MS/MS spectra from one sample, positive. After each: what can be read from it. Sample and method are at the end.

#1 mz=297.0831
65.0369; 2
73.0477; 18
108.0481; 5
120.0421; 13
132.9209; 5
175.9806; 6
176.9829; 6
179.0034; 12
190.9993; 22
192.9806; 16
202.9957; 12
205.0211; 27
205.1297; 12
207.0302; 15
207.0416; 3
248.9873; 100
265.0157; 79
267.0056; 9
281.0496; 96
Likely siloxane background ion. (p = 0.95). RT = 705 s

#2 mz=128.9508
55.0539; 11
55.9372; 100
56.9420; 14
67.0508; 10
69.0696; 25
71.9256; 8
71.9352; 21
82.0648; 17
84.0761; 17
Likely inorganic or metal-containing ion. (p = 0.80). RT = 707 s

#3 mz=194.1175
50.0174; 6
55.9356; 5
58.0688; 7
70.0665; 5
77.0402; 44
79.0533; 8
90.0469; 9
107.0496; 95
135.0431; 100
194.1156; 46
Best ion formula, uncertain: C11H16NO2+. This ion alone may not settle the call. RT = 708 s

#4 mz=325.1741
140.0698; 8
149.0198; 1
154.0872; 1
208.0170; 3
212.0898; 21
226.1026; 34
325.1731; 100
Ion C14H26N2NaO5+, likely [M+Na]+ of C14H26N2O5; structure open. RT = 709 s

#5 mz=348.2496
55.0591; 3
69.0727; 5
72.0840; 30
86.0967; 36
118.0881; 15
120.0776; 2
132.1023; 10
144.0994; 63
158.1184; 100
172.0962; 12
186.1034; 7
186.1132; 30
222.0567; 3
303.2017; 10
Low-mass fragments fit 158.1184 C8H16NO2+, 86.0967 C5H12N+. Possible markers: 86.0967 (leucine or isoleucine immonium). Formula: undetermined. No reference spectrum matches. RT = 709 s

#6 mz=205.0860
55.9356; 18
65.0428; 14
67.0522; 14
79.0564; 31
84.9599; 5
87.0433; 66 "C4H7O2+"
91.0556; 39
93.0707; 6 "C7H9+"
121.0289; 58 "C7H5O2+ loss of C5H8O"
145.9312; 21
149.0235; 100 "C8H5O3+ loss of C4H8"
149.1315; 7
Ion C12H13O3+, likely [M+H]+ of C12H12O3; structure open. (p = 0.87). RT = 709 s

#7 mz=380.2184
56.0491; 9 "C3H6N+"
58.0678; 4
74.0608; 18 "C3H8NO+"
86.0968; 75 "C5H12N+"
102.1236; 5
103.0523; 4
120.0811; 44 "C8H10N+"
125.1125; 20
142.1220; 59 "C8H16NO+"
152.1044; 47 "C4H14N3O3+"
154.0872; 7 "C8H12NO2+"
166.0851; 53
169.1365; 12
175.1205; 9
187.1411; 95
197.1173; 5 "C11H17O3+"
215.1410; 59 "C10H19N2O3+"
221.1309; 23
249.1257; 27
267.1167; 15
267.1361; 100 "C13H19N2O4+"
277.1022; 12
344.1919; 20
362.2022; 20
[M+H]+ of C19H29N3O5; a weak lead is Ile-Thr-Phe, CCC(C)C(N)C(=O)NC(C(=O)NC(Cc1ccccc1)C(=O)O)C(C)O or something close to it. Likely class: Polypeptides. (p = 0.55). RT = 710 s.
Chance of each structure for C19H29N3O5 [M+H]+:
- Ile-Thr-Phe, CCC(C)C(N)C(=O)NC(C(=O)NC(Cc1ccccc1)C(=O)O)C(C)O (0.55)
- Leu-Thr-Phe, CC(C)CC(N)C(=O)NC(C(=O)NC(Cc1ccccc1)C(=O)O)C(C)O (0.08)
- something else (0.37)

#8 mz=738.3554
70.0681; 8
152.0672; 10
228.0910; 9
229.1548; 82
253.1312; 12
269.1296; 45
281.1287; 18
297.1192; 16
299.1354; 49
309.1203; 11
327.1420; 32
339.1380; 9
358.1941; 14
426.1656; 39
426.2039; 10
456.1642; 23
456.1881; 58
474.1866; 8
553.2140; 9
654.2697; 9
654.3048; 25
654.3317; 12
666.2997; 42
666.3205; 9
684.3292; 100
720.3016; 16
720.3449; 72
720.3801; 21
Neutral losses: H2O to 720.3449, 3 H2O to 684.3292. Candidate ion formulas, none certain: C40H50F2N3O8+, score 0.83. The first would be C40H49F2N3O8 as [M+H]+. Under C40H50F2N3O8+: peaks explained: 720.3449 C40H48F2N3O7+, 684.3292 C40H44F2N3O5+, 666.2997 C36H42F2N3O7+, 553.2140 C30H31F2N2O6+, 456.1881 C28H24F2N3O+, 309.1203 C19H15F2N2+, 299.1354 C18H17F2N2+, 297.1192 C18H15F2N2+, 229.1548 C11H21N2O3+, 152.0672 C3H10N3O4+. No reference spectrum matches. RT = 711 s

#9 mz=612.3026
70.0675; 9
86.0985; 20
116.0734; 24
136.0753; 48 "C8H10NO+"
148.0726; 7 "C4H10N3O3+"
221.0915; 26 "C11H13N2O3+"
262.1059; 11
266.9956; 9
268.9989; 15
279.1328; 66
281.0525; 16 "C10H9N4O6+"
286.1743; 38 "C8H24N5O6+"
289.1528; 11
299.1324; 12
306.1739; 17
334.1765; 68 "C17H24N3O4+"
339.1428; 8
355.0758; 13 "C12H13N5O8+•"
356.0743; 19 "C16H12N4O6+•"
357.0659; 28
400.9890; 7
402.9740; 20
469.2287; 10 "C21H33N4O8+"
469.2504; 55 "C30H33N2O3+"
497.2391; 100 "C26H33N4O6+"
579.1066; 11
594.3044; 11
612.3016; 69 "precursor"
Best ion formula, uncertain: C31H42N5O8+. This scan alone may not settle the call. (p = 0.82). RT = 715 s.
Chance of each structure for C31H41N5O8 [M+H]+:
- CCC(C)C(NC(=O)CN)C(=O)NC(Cc1ccc(O)cc1)C(=O)NC(Cc1ccc(O)cc1)C(=O)N1CCCC1C(=O)O (in silico) (0.05)
- CC(=O)NCCCCC(NC(=O)C(Cc1ccc(O)cc1)NC(=O)C(N)Cc1ccc(O)cc1)C(=O)N1CCCC1C(=O)O (in silico) (0.04)
- NC(Cc1ccccc1)C(=O)NC(CCCCNCC(=O)O)C(=O)NC(Cc1ccc(O)cc1)C(=O)N1CCCC1C(=O)O (in silico) (0.03)
- something else (0.88)

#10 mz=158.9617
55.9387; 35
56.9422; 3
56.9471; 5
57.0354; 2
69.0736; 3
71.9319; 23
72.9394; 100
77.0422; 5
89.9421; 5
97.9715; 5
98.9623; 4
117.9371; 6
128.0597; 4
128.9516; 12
Likely inorganic or metal-containing ion. (p = 0.80). RT = 717 s

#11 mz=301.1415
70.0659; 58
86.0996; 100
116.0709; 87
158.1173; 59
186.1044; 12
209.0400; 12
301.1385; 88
Low-mass fragments fit 116.0709 C5H10NO2+, 70.0659 C4H8N+. Possible markers: 70.0659 (proline immonium). Formula: undetermined. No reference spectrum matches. RT = 717 s

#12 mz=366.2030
60.0469; 14
86.0965; 37 "C5H12N+"
87.0553; 5 "C3H7N2O+"
93.0748; 2
120.0803; 81 "C8H10N+"
128.1037; 9
144.0795; 21
154.0771; 8
156.8940; 6
162.0935; 41
173.1291; 74 "C8H17N2O2+"
207.1139; 100 "C11H15N2O2+"
235.1129; 4
253.1445; 8 "C14H21O4+"
253.1547; 5 "C13H21N2O3+"
279.1727; 11 "C15H23N2O3+ loss of C3H5NO2"
287.2147; 11
Ion C18H28N3O5+, likely [M+H]+ of C18H27N3O5; structure open. This scan alone may not settle the call. (p = 0.75). RT = 718 s.
Chance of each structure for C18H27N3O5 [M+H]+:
- Ser-Phe-Leu, CC(C)CC(NC(=O)C(Cc1ccccc1)NC(=O)C(N)CO)C(=O)O (0.15)
- Ser-Phe-Ile, CCC(C)C(NC(=O)C(Cc1ccccc1)NC(=O)C(N)CO)C(=O)O (0.10)
- something else (0.75)

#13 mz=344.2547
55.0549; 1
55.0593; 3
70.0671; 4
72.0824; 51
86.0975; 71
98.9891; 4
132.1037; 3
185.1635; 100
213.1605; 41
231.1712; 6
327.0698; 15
Best ion formula, uncertain: C17H34N3O4+. The call may need more than this one scan. RT = 719 s

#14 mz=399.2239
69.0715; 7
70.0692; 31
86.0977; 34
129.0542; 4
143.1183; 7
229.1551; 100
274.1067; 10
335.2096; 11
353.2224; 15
Neutral losses: CH2O2 + H2O to 335.2096. Low-mass fragments fit 86.0977 C5H12N+. Possible markers: 86.0977 (leucine or isoleucine immonium). Formula: undetermined. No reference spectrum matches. RT = 719 s

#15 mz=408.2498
86.0966; 39 "C5H12N+"
91.0575; 13
136.0751; 100 "C8H10NO+"
215.1387; 9 "C10H19N2O3+"
231.1105; 20
234.0510; 3
243.1339; 32 "C11H19N2O4+"
249.1617; 72 "C14H21N2O2+"
277.1584; 32 "C20H21O+"
295.1704; 15 "C20H23O2+"
[M+H]+ of C21H33N3O5; a weak lead is Tyr-Leu-Ile, CCC(C)C(NC(=O)C(CC(C)C)NC(=O)C(N)Cc1ccc(O)cc1)C(=O)O or something close to it. (p = 0.52). RT = 720 s.
Chance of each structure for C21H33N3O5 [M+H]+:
- Tyr-Leu-Leu, CC(C)CC(NC(=O)C(CC(C)C)NC(=O)C(N)Cc1ccc(O)cc1)C(=O)O (0.04)
- Tyr-Leu-Ile, CCC(C)C(NC(=O)C(CC(C)C)NC(=O)C(N)Cc1ccc(O)cc1)C(=O)O (0.04)
- Neurotensin 11-13, CCC(C)C(NC(=O)C(N)Cc1ccc(O)cc1)C(=O)NC(CC(C)C)C(=O)O (0.03)
- Leu-Tyr-Ile, CCC(C)C(NC(=O)C(Cc1ccc(O)cc1)NC(=O)C(N)CC(C)C)C(=O)O (0.03)
- something else (0.86)

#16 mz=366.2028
60.0484; 3
70.0695; 1
86.1006; 3
87.0573; 9
103.0563; 3
105.0660; 5 "C3H9N2O2+"
120.0818; 41 "C8H10N+"
144.0798; 29
162.0911; 18 "C10H12NO+"
174.0193; 5
175.0000; 10
202.0217; 9
207.1128; 100 "C11H15N2O2+"
235.0963; 4
Ion C18H28N3O5+, likely [M+H]+ of C18H27N3O5; structure open. Likely class: Polypeptides. (p = 0.97). RT = 721 s.
Chance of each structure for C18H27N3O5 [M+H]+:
- Ser-Phe-Leu, CC(C)CC(NC(=O)C(Cc1ccccc1)NC(=O)C(N)CO)C(=O)O (0.23)
- Ser-Phe-Ile, CCC(C)C(NC(=O)C(Cc1ccccc1)NC(=O)C(N)CO)C(=O)O (0.15)
- something else (0.62)

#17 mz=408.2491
69.0737; 13
86.0985; 24
91.0504; 5 "C2H7N2O2+"
120.0869; 12
136.0766; 46 "C8H10NO+"
149.0246; 19 "C8H5O3+"
204.1400; 11 "C13H18NO+"
249.1634; 100 "C19H21+"
[M+H]+ of C21H33N3O5; a weak lead is Tyr-Leu-Ile, CCC(C)C(NC(=O)C(CC(C)C)NC(=O)C(N)Cc1ccc(O)cc1)C(=O)O or something close to it. (p = 0.52). RT = 725 s.
Chance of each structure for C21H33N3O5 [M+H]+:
- Tyr-Leu-Leu, CC(C)CC(NC(=O)C(CC(C)C)NC(=O)C(N)Cc1ccc(O)cc1)C(=O)O (0.04)
- Tyr-Leu-Ile, CCC(C)C(NC(=O)C(CC(C)C)NC(=O)C(N)Cc1ccc(O)cc1)C(=O)O (0.04)
- Neurotensin 11-13, CCC(C)C(NC(=O)C(N)Cc1ccc(O)cc1)C(=O)NC(CC(C)C)C(=O)O (0.03)
- Leu-Tyr-Ile, CCC(C)C(NC(=O)C(Cc1ccc(O)cc1)NC(=O)C(N)CC(C)C)C(=O)O (0.03)
- something else (0.86)

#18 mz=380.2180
57.0404; 3
58.0707; 2
74.0580; 8
84.0440; 2
86.0974; 16 "C5H12N+"
98.1029; 3
101.0707; 11 "C4H9N2O+"
120.0785; 5
126.0914; 2
142.1176; 13
143.1199; 5
166.0821; 1
187.1433; 100 "C9H19N2O2+"
215.1401; 20 "C10H19N2O3+"
362.1549; 6
[M+H]+ of C19H29N3O5; a weak lead is Thr-Ile-Phe, CCC(C)C(NC(=O)C(N)C(C)O)C(=O)NC(Cc1ccccc1)C(=O)O or something close to it. Likely class: Polypeptides. (p = 0.53). RT = 726 s.
Chance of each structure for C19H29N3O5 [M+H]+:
- Thr-Ile-Phe, CCC(C)C(NC(=O)C(N)C(C)O)C(=O)NC(Cc1ccccc1)C(=O)O (0.26)
- Thr-Leu-Phe, CC(C)CC(NC(=O)C(N)C(C)O)C(=O)NC(Cc1ccccc1)C(=O)O (0.07)
- something else (0.67)

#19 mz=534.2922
70.0651; 31 "C4H8N+"
72.0807; 11 "C4H10N+"
127.0842; 29
155.0803; 12 "C5H9N5O+•"
155.0877; 4
166.0943; 17
263.1378; 100
320.1652; 29
490.2337; 14 "C23H32N5O7+ loss of C3H8"
516.2714; 15
534.2880; 30 "precursor"
Ion C26H40N5O7+, likely [M+H]+ of C26H39N5O7; structure open. This scan alone may not settle the call. (p = 0.86). RT = 726 s.
Chance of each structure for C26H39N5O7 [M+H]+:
- CC(C)CC(N)C(=O)NC(C(=O)NC(Cc1ccccc1)C(=O)N1CCCC1C(=O)NCC(=O)O)C(C)O (0.13)
- something else (0.87)

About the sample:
Source given for the study: vinegar
Instrument: Agilent 5977B,  TripleTOF5600
Material: commercial vinegar
Title: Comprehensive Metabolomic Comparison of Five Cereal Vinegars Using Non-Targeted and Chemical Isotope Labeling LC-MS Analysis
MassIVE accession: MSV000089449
